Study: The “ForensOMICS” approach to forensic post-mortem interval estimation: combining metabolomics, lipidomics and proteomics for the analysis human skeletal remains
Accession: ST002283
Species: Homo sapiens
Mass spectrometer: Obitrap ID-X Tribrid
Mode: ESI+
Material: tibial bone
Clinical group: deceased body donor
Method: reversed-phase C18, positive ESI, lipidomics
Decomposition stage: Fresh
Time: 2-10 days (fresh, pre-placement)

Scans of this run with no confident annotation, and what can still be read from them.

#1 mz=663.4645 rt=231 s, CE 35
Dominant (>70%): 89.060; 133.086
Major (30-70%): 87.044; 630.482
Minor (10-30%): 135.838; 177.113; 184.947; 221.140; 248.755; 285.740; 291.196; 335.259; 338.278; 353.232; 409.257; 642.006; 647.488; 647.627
Fragments with one fitting formula: 89.060 C4H9O2+, 87.044 C4H7O2+. Possible markers: 89.060 (polyethylene glycol unit). No confident formula. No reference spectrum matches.

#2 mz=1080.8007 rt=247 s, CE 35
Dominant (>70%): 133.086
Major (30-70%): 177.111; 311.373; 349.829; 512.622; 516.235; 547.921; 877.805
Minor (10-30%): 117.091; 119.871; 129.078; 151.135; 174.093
Tentative composition C54H114NO19+. This spectrum alone may not be enough to confirm it.

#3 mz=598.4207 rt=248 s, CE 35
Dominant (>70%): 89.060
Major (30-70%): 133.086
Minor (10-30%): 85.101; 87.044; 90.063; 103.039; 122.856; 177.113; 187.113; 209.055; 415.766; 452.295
Fragments with one fitting formula: 103.039 C4H7O3+, 89.060 C4H9O2+, 87.044 C4H7O2+, 85.101 C6H13+. Possible markers: 89.060 (polyethylene glycol unit). No confident formula. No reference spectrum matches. The spectrum may be mixed.

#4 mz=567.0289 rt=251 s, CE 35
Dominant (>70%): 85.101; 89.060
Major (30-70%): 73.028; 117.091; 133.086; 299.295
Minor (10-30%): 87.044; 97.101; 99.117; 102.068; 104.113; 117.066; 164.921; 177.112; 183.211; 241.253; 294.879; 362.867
Fragments with one fitting formula: 117.091 C6H13O2+, 89.060 C4H9O2+, 87.044 C4H7O2+, 85.101 C6H13+, 73.028 C3H5O2+. Possible markers: 89.060 (polyethylene glycol unit). No confident formula. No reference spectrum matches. The spectrum may be mixed.

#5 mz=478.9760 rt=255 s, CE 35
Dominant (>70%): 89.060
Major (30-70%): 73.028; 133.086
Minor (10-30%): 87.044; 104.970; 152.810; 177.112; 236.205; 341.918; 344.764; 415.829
Fragments with one fitting formula: 89.060 C4H9O2+, 87.044 C4H7O2+, 73.028 C3H5O2+. Possible markers: 89.060 (polyethylene glycol unit). No confident formula. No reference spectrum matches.

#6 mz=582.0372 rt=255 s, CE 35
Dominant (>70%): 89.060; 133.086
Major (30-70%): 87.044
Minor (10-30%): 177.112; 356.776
Fragments with one fitting formula: 89.060 C4H9O2+, 87.044 C4H7O2+. Possible markers: 89.060 (polyethylene glycol unit). No confident formula. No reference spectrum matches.

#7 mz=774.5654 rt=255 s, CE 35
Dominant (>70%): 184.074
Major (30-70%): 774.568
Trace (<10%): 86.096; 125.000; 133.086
Fragments: 184.074 C5H15NO4P+, 125.000 C2H6O4P+, 86.096 C5H12N+. Probably PC 34:2;O, C42H80NO9P, as [M+H]+. Confidence 0.86.

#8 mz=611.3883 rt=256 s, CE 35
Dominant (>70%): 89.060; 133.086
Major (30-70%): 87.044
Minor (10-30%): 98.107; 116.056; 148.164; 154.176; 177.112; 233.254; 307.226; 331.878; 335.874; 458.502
Fragments with one fitting formula: 89.060 C4H9O2+, 87.044 C4H7O2+. Possible markers: 89.060 (polyethylene glycol unit). No confident formula. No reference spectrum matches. The spectrum may be mixed.
